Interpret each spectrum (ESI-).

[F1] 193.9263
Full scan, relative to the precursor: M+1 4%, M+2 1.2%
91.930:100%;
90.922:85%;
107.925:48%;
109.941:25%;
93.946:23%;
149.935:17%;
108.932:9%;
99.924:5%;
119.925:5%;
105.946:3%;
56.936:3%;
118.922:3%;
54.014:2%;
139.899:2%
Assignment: Reads as inorganic or metal-containing ion. Eluted at 1 s. Energy setting: 40.

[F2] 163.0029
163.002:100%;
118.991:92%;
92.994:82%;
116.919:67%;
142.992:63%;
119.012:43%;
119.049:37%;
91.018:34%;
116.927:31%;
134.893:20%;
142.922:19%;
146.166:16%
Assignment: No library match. No confident formula. Losses from the precursor: CO2 to 119.012. The spectrum may be mixed. Eluted at 2 s. Energy setting: 40.

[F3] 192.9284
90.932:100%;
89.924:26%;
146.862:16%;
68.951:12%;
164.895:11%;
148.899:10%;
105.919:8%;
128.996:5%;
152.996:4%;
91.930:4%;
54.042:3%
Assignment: Reads as inorganic or metal-containing ion. Eluted at 2 s. Energy setting: 40.

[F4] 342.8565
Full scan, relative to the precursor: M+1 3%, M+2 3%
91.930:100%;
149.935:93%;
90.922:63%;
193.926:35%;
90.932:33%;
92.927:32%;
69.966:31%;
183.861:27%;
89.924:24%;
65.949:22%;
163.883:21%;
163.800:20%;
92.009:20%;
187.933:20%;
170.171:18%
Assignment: Reads as inorganic or metal-containing ion. Eluted at 2 s. Energy setting: 40.

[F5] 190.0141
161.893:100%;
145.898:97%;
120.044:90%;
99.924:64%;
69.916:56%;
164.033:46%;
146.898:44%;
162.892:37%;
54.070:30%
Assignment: Reads as inorganic or metal-containing ion. The spectrum may be mixed. Eluted at 3 s. Energy setting: 40.

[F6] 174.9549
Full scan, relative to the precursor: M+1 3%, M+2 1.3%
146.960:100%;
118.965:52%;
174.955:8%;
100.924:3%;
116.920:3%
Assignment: Reads as inorganic or metal-containing ion. This scan alone may not settle the call. Eluted at 18 s. Energy setting: 40.

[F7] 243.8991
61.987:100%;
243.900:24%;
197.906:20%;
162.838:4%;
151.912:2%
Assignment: Reads as inorganic or metal-containing ion. This scan alone may not settle the call. Eluted at 32 s. Energy setting: 40.

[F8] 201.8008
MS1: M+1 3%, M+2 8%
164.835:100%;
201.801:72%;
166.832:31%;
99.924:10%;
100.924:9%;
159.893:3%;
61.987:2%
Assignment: Reads as inorganic or metal-containing ion. Eluted at 32 s. Energy setting: 40.

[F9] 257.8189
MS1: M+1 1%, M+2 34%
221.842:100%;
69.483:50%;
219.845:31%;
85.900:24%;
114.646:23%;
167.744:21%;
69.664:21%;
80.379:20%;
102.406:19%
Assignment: Reads as inorganic or metal-containing ion. This scan alone may not settle the call. Eluted at 32 s. Energy setting: 40.

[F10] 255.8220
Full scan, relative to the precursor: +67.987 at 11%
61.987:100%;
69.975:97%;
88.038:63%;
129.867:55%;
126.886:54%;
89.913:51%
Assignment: Reads as inorganic or metal-containing ion. Eluted at 32 s. Energy setting: 40.

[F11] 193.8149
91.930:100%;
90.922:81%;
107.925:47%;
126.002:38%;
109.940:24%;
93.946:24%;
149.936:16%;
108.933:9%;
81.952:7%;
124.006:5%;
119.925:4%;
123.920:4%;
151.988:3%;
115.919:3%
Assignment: Reads as inorganic or metal-containing ion. Eluted at 32 s. Energy setting: 40.

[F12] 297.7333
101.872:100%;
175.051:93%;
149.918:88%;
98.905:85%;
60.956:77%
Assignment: Reads as inorganic or metal-containing ion. Eluted at 33 s. Energy setting: 40.

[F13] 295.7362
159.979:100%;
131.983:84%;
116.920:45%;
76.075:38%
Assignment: Reads as inorganic or metal-containing ion. Eluted at 33 s. Energy setting: 40.

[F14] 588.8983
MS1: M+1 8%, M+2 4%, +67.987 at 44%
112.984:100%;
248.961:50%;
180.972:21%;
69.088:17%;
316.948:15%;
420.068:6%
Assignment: Reads as inorganic or metal-containing ion. Eluted at 34 s. Energy setting: 40.

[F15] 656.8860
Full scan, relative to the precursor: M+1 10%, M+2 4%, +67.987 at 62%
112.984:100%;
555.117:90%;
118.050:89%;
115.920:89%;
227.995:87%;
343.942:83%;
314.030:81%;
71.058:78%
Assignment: Reads as inorganic or metal-containing ion. This scan alone may not settle the call. Eluted at 35 s. Energy setting: 40.

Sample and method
Sample origin: Mus musculus
MS platform: Thermo Q Exactive Plus Orbitrap
Treatment: transverse aortic constriction
Material: heart
Genotype: Fgf21 floxed control (wild type)
Time: 2 weeks post-surgery
Method: negative ion mode, reversed phase C18
Data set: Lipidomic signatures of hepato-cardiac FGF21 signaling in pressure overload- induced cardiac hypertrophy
